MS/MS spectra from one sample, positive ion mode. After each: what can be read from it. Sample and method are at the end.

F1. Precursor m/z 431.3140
strong (>30%): 137.046 413.302 [C27H41O3+ (H2O lost)]
medium (5-30%): 109.101 [C8H13+] 121.100 [C9H13+] 133.099 138.045 145.103 [C11H13+] 147.119 [C11H15+] 159.118 [C12H15+] 161.133 [C12H17+] 171.118 [C13H15+] 173.135 185.133 [C14H17+] 187.150 [C14H19+] 199.148 [C15H19+] 201.166 [C15H21+] 213.163 [C16H21+] 215.180 [C16H23+] 225.166 [C17H21+] 227.178 [C17H23+] 239.177 [C18H23+ (C9H20O4 lost)] 241.197 [C18H25+ (C9H18O4 lost)] 254.207 255.202 367.303 [C26H39O+ (CH2O2 + H2O lost)] 414.304
weak (<5%): 105.067 107.085 [C8H11+] 135.122 175.148 [C13H19+] 211.150 [C16H19+] 305.197 306.210 319.224 [C20H31O3+ (C7H12O lost)] 331.229 [C21H31O3+ (C6H12O lost)] 415.272
Ion formula C27H43O4+; adduct and structure open. (p = 0.96). tR 5.2 min.
Structure candidates for C27H46O6 [M+H-2H2O]+, most likely first: CC(CCCC(C)(O)C(=O)O)C1CCC2C3C(O)CC4CC(O)CCC4(C)C3CC(O)C12C 0.07 | CC(CCCC(CO)C(=O)O)C1CCC2C3C(O)CC4CC(O)CCC4(C)C3CC(O)C12C 0.04 | none of these 0.89

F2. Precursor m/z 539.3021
strong (>30%): 441.331 [C27H46NaO3+ (H2O4S lost)] 442.335
medium (5-30%): 104.109 148.005 184.068 423.328 439.317 442.278 459.356 460.334
weak (<5%): 95.079 184.037 185.075 197.136 237.173 255.192 327.330 383.315 384.339 385.317 411.262 411.317 421.291 423.276 424.325 429.339 440.321 443.287 443.322 457.258 459.243 459.285 461.320 [C26H46NaO5+ (CH2O2S lost)] 484.251 520.263 520.341
Best ion formula, uncertain: C27H48NaO7S+. This scan alone may not settle the call. (p = 0.72). tR 5.2 min.

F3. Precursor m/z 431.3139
strong (>30%): 137.046 145.101 [C11H13+] 413.303 [C27H41O3+ (H2O lost)]
medium (5-30%): 105.068 [C8H9+] 107.086 [C8H11+] 109.096 113.099 119.084 [C9H11+] 121.099 [C9H13+] 133.099 [C10H13+] 135.118 [C10H15+] 147.115 157.100 [C12H13+] 159.115 161.133 [C12H17+] 171.114 173.130 175.145 185.131 [C14H17+] 187.152 199.149 [C15H19+] 201.166 [C15H21+] 213.167 214.170 215.178 [C16H23+] 227.177 [C17H23+] 239.177 [C18H23+ (C9H20O4 lost)] 241.196 [C18H25+ (C9H18O4 lost)] 253.194 [C19H25+ (C8H18O4 lost)] 254.203 255.209 [C19H27+ (C8H16O4 lost)] 305.210 [C19H29O3+ (C8H14O lost)] 331.225 [C21H31O3+ (C6H12O lost)] 367.298 [C26H39O+ (CH2O2 + H2O lost)] 414.302 415.261
Ion formula C27H43O4+; adduct and structure open. (p = 0.98). tR 5.2 min.

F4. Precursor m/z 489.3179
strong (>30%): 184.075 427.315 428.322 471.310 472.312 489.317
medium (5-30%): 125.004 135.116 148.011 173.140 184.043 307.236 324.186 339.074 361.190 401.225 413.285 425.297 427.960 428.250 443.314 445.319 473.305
Ranked ion formulas (unconfirmed): C28H42N4NaO2+, score 0.16. Neutral losses: H2O to 471.310, CH2O2 to 443.314. tR 5.3 min.

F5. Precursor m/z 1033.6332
strong (>30%): 383.330 401.342 481.297
medium (5-30%): 365.320 384.332 399.316 [C24H47S2+] 402.343 461.271 462.280 463.285 464.290 479.275 480.278 481.197 482.299 483.295
weak (<5%): 203.183 253.195 255.211 271.207 273.215 366.321 385.338 401.214 403.337 419.359 441.326 [C26H49OS2+] 465.303 482.229 484.304 498.276 499.301 515.293 516.296 517.322 561.292
Best ion formula, uncertain: C54H97O14S2+. (p = 0.57). tR 5.4 min.

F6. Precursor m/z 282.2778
strong (>30%): 252.267 [C17H34N+ (CH2O lost)] 264.269 [C18H34N+ (H2O lost)] 282.276 [precursor]
medium (5-30%): 95.087 [C7H11+ (C11H25NO lost)] 107.083 119.088 123.118 [C9H15+ (C9H21NO lost)] 150.029 253.264 265.264 266.248 [C17H32NO+ (CH4 lost)] 266.287
weak (<5%): 100.075 [C5H10NO+ (C13H26 lost)] 101.063 104.104 149.026 152.151 157.135 161.135 164.931 184.065 197.189 [C13H25O+ (C5H11N lost)] 216.986
Ion C18H36NO+, likely [M+H]+ of C18H35NO; structure open. (p = 0.81). tR 5.4 min.

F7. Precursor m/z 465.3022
strong (>30%): 215.180 [C16H23+] 292.298 293.302 465.304 [precursor]
medium (5-30%): 95.087 [C7H11+] 105.072 [C5H13S+] 107.085 [C8H11+] 109.100 [C8H13+] 119.084 [C9H11+] 121.102 [C9H13+] 133.103 [C10H13+] 135.117 [C10H15+] 137.128 145.102 [C11H13+] 147.117 [C11H15+] 149.130 159.115 161.134 163.146 173.129 175.150 187.149 [C14H19+] 189.159 201.162 [C15H21+] 203.177 [C15H23+] 216.175 229.194 [C17H25+] 243.206 257.227 289.150 [C14H25O4S+ (C13H20 lost)] 303.162 310.311 355.182 367.333 [C27H43+ (H2O4S lost)] 383.229 [C21H35O4S+ (C6H10 lost)] 385.345 [C27H45O+ (SO3 lost)]
Ion C27H45O4S+, likely [M+H-2H2O]+ of C27H48O6S; structure open. This scan alone may not settle the call. (p = 0.82). tR 6.2 min.
Structure candidates for C27H48O6S [M+H-2H2O]+, most likely first: CC(CCCC(C)C1CCC2C3C(O)CC4CC(O)CCC4(C)C3CCC12C)COS(=O)(=O)O (in silico) 0.08 | CC(C)C(CCC(C)C1CCC2C3C(O)CC4CC(O)CCC4(C)C3CCC12C)OS(=O)(=O)O 0.07 | none of these 0.85

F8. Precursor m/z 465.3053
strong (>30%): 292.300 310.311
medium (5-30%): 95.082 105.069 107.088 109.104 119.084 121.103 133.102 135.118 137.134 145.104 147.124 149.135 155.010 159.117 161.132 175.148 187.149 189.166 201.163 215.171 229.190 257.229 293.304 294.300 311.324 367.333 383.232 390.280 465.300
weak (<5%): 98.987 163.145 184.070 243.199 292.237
Ion formula C27H45O4S+; adduct and structure open. This scan alone may not settle the call. tR 6.2 min.

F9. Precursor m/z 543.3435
strong (>30%): 104.107 [C5H14NO+] 487.276 [C20H44N2O9P+ (C4H8 lost)]
medium (5-30%): 146.982 341.304 [C21H41O3+] 485.261 [C20H42N2O9P+ (C4H10 lost)] 488.281
Tentatively the lipid LPS 18:0 (C24H48NO9P, [M+NH4]+). Another ion of the same compound would help confirm this. (p = 0.52). tR 6.5 min.

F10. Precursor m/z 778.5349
strong (>30%): 146.982 184.074 595.467 719.464 [C41H68O8P+ (C3H9N lost)] 778.535 [precursor]
medium (5-30%): 164.993 185.079 573.486 574.483 [C36H64NO4+] 577.517 596.474 597.480 599.502 720.466 721.473 [C41H70O8P+ (C3H7N lost)] 723.492 [C41H72O8P+ (C3H5N lost)]
weak (<5%): 109.101 239.236 441.240 463.220 575.495
Ion formula C44H77NO8P+; adduct and structure open. (p = 0.99). tR 7.5 min.

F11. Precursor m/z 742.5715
strong (>30%): 146.982 184.073 [C5H15NO4P+] 537.521 683.497 [C39H72O7P+ (C3H9N lost)] 684.502 742.569 [precursor]
medium (5-30%): 538.528 [C38H68N+] 559.505 685.502
weak (<5%): 146.945 155.180 164.992 169.195 185.075 239.237 539.529 556.508 [C37H66NO2+ (C5H15O5P lost)] 557.498 560.497 601.518 605.552 680.491 681.501
Probably PC O-34:3, C42H80NO7P, as [M+H]+. (p = 0.75). tR 7.5 min.

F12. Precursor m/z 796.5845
strong (>30%): 146.984 [C4H4O4P+] 184.073 [C5H15NO4P+]
medium (5-30%): 147.991 185.080 [C9H13O4+] 265.252 [C18H33O+] 437.185 589.552 591.528 592.529 613.513 614.526 735.511 737.487 737.527 794.617
weak (<5%): 104.108 111.105 162.944 184.202 296.244 455.251 467.236 469.237 [C24H38O7P+] 559.476 595.458 609.494 611.527 615.517 683.495 733.456 736.489 736.537 737.335 738.505 739.524 794.432
Ion C45H83NO8P+, likely [M+H]+ of C45H82NO8P; structure open. Class: Glycerophospholipids. (p = 0.84). tR 7.8 min.

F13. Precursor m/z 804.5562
strong (>30%): 184.073 [C5H15NO4P+]
medium (5-30%): 146.982 599.519 621.483 622.483 625.502 745.468 746.497 749.509 [C43H74O8P+ (C3H5N lost)] 804.546 [precursor]
weak (<5%): 125.000 164.996 [C4H6O5P+] 185.076 421.233 422.254 438.158 467.255 526.318 537.536 623.491
Probably PC 38:7, C46H78NO8P, as [M+H]+. (p = 0.90). tR 7.8 min.

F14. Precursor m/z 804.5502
strong (>30%): 146.982 184.072 [C5H15NO4P+]
medium (5-30%): 146.949 [C3O5P+] 185.080 [C9H13O4+] 463.212 600.507 621.491 622.486 745.490 749.505 [C43H74O8P+ (C3H5N lost)] 804.544
weak (<5%): 104.109 123.119 139.055 149.133 161.133 164.984 200.950 313.272 341.244 374.301 437.185 449.310 489.247 599.489 600.463 603.520 621.300 625.517 625.559 742.555 745.389 746.359 746.480 [C42H69NO8P+ (C4H10 lost)] 748.533 802.617
Probably PC 38:7, C46H78NO8P, as [M+H]+. (p = 0.90). tR 7.9 min.

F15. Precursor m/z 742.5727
strong (>30%): 184.074 683.499 [C39H72O7P+ (C3H9N lost)]
medium (5-30%): 146.981 537.522 538.528 684.506 742.571 [precursor]
weak (<5%): 164.992 559.503 685.505
Probably PC O-34:3, C42H80NO7P, as [M+H]+. (p = 0.77). tR 8.1 min.

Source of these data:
Source given for the study: animalia
Acquired on: maXis
Preparation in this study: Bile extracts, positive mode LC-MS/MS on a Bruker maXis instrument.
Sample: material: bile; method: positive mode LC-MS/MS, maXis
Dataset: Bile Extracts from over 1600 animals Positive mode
Keywords: Bile Acids, Animals, Bile Salts
MassIVE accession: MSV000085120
